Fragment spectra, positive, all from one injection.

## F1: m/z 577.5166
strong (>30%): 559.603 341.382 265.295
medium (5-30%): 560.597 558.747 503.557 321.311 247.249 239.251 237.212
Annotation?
Composition C37H69O4+; not identified further. This scan alone may not settle the call. Much of the strong signal is not assigned to this ion. It comes off at 53.2 min.

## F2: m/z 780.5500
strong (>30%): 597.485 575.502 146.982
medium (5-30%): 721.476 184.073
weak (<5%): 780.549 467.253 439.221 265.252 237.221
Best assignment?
Ion C42H80NNaO8P+, likely [M+Na]+ of C42H80NO8P; structure open. Class: Glycerophospholipids. It comes off at 53.3 min.
Peak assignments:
  780.549: C42H80NNaO8P+ precursor
  721.476: C39H71NaO8P+
  439.221: C21H37NaO6P+
  146.982: C2H5NaO4P+

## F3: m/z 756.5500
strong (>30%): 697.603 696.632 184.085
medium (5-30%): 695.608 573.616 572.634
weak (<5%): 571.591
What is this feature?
Tentative composition C42H79NO8P+. This scan alone may not settle the call. Much of the strong signal is not assigned to this ion. It comes off at 53.4 min.

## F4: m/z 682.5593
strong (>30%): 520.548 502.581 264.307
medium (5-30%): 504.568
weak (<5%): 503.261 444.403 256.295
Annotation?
Composition C40H76NO7+; not identified further. This scan alone may not settle the call. Much of the strong signal is not assigned to this ion. It comes off at 53.6 min.

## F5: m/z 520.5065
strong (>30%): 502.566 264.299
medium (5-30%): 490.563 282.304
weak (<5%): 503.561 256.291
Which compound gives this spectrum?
Composition C34H66NO2+; not identified further. This scan alone may not settle the call. Much of the strong signal is not assigned to this ion. It comes off at 53.7 min.

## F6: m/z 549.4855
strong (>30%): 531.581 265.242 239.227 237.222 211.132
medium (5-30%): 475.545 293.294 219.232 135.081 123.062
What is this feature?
Tentative composition C35H65O4+. It comes off at 53.8 min.

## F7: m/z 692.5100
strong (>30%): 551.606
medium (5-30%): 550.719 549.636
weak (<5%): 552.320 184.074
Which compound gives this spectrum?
Likely inorganic or metal-containing ion. It comes off at 54.0 min.

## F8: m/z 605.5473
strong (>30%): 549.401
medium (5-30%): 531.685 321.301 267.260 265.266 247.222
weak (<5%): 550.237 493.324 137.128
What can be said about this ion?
Composition C39H73O4+; not identified further. This scan alone may not settle the call. Much of the strong signal is not assigned to this ion. It comes off at 54.1 min.

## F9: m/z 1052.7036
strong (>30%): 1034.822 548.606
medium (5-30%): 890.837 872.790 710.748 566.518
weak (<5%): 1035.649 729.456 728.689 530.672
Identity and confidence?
Tentative composition C54H102NO18+. This scan alone may not settle the call. Much of the strong signal is not assigned to this ion. It comes off at 54.5 min.

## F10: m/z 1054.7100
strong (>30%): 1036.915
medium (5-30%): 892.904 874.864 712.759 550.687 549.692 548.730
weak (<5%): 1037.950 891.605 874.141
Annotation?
Tentative composition C54H102NO18+. The selected precursor is its M+2 isotope peak. It comes off at 54.6 min.

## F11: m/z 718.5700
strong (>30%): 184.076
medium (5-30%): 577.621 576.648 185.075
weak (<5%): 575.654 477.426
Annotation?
Likely the lipid PC O-32:1 (C40H80NO7P, [M+H]+). It comes off at 54.9 min.
Peak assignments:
  184.076: C12H10NO+

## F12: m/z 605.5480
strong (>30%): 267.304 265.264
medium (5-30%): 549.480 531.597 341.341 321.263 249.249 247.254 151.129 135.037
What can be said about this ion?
Composition C39H73O4+; not identified further. This scan alone may not settle the call. It comes off at 55.2 min.

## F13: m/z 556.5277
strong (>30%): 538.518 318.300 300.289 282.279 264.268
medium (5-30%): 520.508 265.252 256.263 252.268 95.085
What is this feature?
Tentatively the lipid Cer 34:0;O3 (C34H69NO4, [M+H]+). It comes off at 55.2 min.
Peak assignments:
  538.518: C34H68NO3+
  520.508: C34H66NO2+
  318.300: C18H40NO3+
  300.289: C18H38NO2+
  282.279: C18H36NO+
  265.252: C18H33O+
  264.268: C18H34N+
  256.263: C16H34NO+
  252.268: C17H34N+
  95.085: C7H11+

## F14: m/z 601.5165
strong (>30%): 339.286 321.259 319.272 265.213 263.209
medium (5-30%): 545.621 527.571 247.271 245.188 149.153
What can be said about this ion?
Tentative composition C39H69O4+. Much of the strong signal is not assigned to this ion. It comes off at 55.3 min.

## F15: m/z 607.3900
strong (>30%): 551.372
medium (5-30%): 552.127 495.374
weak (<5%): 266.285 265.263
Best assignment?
Tentative composition C38H56O4P+. This scan alone may not settle the call. Much of the strong signal is not assigned to this ion. It comes off at 55.4 min.

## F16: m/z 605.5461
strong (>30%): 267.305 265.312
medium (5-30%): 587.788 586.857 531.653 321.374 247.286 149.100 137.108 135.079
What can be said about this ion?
Composition C39H73O4+; not identified further. This scan alone may not settle the call. It comes off at 56.2 min.

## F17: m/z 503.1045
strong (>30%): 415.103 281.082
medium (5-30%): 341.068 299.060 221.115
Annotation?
Likely siloxane background ion. This scan alone may not settle the call. It comes off at 56.4 min.

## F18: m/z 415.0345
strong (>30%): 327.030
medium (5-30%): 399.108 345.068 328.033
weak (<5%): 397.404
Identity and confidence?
Likely inorganic or metal-containing ion. This scan alone may not settle the call. It comes off at 56.4 min.

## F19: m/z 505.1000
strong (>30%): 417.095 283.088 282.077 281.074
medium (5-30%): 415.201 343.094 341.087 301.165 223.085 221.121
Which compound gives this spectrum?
Likely siloxane background ion. This scan alone may not settle the call. It comes off at 56.4 min.

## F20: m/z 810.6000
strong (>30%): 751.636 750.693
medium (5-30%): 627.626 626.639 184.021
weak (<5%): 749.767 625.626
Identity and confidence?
Composition C46H85NO8P+; not identified further. This scan alone may not settle the call. It comes off at 56.7 min.

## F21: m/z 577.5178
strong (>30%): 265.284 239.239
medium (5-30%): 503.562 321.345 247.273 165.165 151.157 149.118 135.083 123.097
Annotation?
Composition C37H69O4+; not identified further. This scan alone may not settle the call. It comes off at 56.8 min.

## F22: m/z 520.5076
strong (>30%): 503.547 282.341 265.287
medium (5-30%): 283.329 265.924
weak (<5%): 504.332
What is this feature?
Composition C34H66NO2+; not identified further. This scan alone may not settle the call. Much of the strong signal is not assigned to this ion. It comes off at 56.8 min.

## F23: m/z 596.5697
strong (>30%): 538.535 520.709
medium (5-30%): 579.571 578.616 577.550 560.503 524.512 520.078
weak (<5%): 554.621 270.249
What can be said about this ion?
Likely inorganic or metal-containing ion. It comes off at 56.9 min.

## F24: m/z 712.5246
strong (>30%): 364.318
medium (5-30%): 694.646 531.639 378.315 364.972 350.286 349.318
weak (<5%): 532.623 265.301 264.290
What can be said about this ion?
Composition C40H75NO7P+; not identified further. This scan alone may not settle the call. It comes off at 57.0 min.

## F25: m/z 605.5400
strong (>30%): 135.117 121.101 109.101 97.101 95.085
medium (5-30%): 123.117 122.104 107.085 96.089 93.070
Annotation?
Fragments with one fitting formula: 135.117 C10H15+, 123.117 C9H15+, 121.101 C9H13+, 109.101 C8H13+, 107.085 C8H11+, 97.101 C7H13+, 95.085 C7H11+, 93.070 C7H9+. Formula candidates: C39H74O2P+, score 0.82. If right, neutral C39H73O2P, [M+H]+. It comes off at 57.3 min.

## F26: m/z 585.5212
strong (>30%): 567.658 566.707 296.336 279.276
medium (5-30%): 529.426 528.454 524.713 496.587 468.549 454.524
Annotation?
Likely inorganic or metal-containing ion. It comes off at 57.7 min.

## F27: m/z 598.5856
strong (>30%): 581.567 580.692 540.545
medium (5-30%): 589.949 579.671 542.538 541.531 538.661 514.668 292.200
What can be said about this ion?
Likely inorganic or metal-containing ion. It comes off at 57.9 min.

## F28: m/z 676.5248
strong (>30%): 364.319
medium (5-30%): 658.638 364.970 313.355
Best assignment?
Tentative composition C37H75NO7P+. This scan alone may not settle the call. It comes off at 58.1 min.
Peak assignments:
  364.319: C23H42NO2+

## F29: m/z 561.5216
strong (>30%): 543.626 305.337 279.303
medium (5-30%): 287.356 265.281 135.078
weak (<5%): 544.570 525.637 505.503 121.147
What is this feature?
Tentative composition C37H69O3+. This scan alone may not settle the call. It comes off at 58.3 min.

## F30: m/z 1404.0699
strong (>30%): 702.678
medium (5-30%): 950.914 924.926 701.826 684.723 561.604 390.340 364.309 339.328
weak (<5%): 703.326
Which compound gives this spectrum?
Tentative composition C78H153N2O14P2+. This ion alone may not settle the call. Much of the strong signal is not assigned to this ion. It comes off at 58.3 min.

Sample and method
Species: Homo sapiens
Acquired on: LTQ Orbitrap Velos
Method: lipidomics, positive mode, LTQ Orbitrap Velos, HSS T3 column
Time: 48 h
Material: primary human airway epithelial cells
Extract: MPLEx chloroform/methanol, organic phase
Treatment: mock infection
Title: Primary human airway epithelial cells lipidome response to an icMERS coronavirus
